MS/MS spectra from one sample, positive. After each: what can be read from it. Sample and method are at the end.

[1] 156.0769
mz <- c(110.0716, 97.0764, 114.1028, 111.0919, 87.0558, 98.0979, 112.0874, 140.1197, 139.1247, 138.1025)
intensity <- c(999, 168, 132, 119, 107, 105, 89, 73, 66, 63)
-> [M+H]+ of C6H9N3O2; best candidate, uncertain: histidine, NC(Cc1c[nH]cn1)C(=O)O. Estimated probability 0.54. tR 457 s.
Candidates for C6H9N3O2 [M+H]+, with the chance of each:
  histidine, NC(Cc1c[nH]cn1)C(=O)O 54%
  none of these 46%
Peak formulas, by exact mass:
  112.0874 C5H10N3+
  110.0716 C5H8N3+
  97.0764 C5H9N2+
  87.0558 C3H7N2O+

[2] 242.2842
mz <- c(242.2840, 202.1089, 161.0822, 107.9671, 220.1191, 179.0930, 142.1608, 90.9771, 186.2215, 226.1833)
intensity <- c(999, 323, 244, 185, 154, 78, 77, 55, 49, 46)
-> Best ion formula, uncertain: C16H36N+. tR 457 s.

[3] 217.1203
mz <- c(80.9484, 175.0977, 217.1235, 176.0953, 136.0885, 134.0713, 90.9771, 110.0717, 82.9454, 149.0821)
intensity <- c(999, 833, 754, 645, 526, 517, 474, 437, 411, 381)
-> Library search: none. No formula scored well. By mass alone: 134.0713 C7H8N3+. tR 457 s.

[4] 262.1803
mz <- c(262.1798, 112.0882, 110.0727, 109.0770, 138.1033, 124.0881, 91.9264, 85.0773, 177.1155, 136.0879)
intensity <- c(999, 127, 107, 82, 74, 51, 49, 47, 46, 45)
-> Best ion formula, uncertain: C16H24NO2+. Estimated probability 0.86. tR 458 s.
Peak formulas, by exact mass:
  262.1798 C16H24NO2+ precursor
  177.1155 C11H15NO+•
  136.0879 C9H12O+•

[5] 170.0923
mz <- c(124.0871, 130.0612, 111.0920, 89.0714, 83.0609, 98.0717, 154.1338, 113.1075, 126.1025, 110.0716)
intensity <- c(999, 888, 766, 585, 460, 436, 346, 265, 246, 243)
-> C7H12N3O2+; most likely C7H11N3O2 as [M+H]+. No structure assigned. Estimated probability 0.82. tR 460 s.
Peak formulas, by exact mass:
  130.0612 C4H8N3O2+
  126.1025 C6H12N3+
  124.0871 C6H10N3+
  111.0920 C6H11N2+
  110.0716 C5H8N3+
  98.0717 C4H8N3+
  89.0714 C3H9N2O+
  83.0609 C4H7N2+

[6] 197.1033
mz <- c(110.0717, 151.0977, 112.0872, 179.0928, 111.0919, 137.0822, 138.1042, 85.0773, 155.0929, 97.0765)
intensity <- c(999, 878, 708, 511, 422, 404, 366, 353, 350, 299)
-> C8H13N4O2+; most likely C8H12N4O2 as [M+H]+. No structure assigned. Estimated probability 0.84. tR 460 s.
Candidates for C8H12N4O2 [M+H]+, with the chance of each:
  2-acetamido-3-(1H-imidazol-5-yl)propanamide, CC(=O)NC(Cc1cnc[nH]1)C(N)=O 9%
  N-acetyl-2-amino-3-(1H-imidazol-5-yl)propanamide, CC(=O)NC(=O)C(N)Cc1cnc[nH]1 6%
  CC(=N)NC(Cc1cnc[nH]1)C(=O)O (in silico) 3%
  none of these 82%
Peak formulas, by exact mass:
  179.0928 C8H11N4O+
  155.0929 C6H11N4O+
  151.0977 C7H11N4+
  137.0822 C6H9N4+
  112.0872 C5H10N3+
  111.0919 C6H11N2+
  110.0717 C5H8N3+
  97.0765 C5H9N2+

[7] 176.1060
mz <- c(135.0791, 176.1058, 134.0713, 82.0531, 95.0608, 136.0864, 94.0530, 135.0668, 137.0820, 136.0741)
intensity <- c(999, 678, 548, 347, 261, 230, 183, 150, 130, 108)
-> Best ion formula, uncertain: C11H14NO+. A better scan would help confirm this. tR 461 s.

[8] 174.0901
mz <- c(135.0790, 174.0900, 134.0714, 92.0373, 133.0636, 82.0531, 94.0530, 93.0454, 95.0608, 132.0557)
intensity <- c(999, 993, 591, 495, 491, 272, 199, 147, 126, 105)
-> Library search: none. No formula scored well. By mass alone: 134.0714 C7H8N3+, 132.0557 C7H6N3+. tR 461 s.

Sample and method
Listed for the study as a whole: Homo sapiens, environmental samples
Instrument: Orbitrap (Q-Exactive)
Study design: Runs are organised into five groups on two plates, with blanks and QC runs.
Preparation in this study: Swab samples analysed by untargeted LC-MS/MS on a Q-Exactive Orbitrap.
Sample metadata: material: swab
